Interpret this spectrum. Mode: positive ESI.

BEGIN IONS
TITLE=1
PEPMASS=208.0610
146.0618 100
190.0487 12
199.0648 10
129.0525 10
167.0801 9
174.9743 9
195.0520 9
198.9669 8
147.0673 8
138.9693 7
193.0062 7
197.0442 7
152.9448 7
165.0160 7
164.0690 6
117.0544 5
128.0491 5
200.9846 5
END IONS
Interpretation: Ion formula probably C10H10NO4+. Much of the strong signal is not assigned to this ion. It comes off at 1.1 min.

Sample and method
Sample origin: Citrus sinensis
Instrument: maXis 4G
Study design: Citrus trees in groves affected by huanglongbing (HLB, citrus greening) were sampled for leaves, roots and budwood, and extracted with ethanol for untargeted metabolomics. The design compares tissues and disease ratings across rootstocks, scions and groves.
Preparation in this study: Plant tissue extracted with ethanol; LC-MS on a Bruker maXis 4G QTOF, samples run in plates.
Genotype: rootstock: Swingle
Material: Roots
Hlb disease rating: 2
Strain: Valencia
Health: Unclassified
Dataset: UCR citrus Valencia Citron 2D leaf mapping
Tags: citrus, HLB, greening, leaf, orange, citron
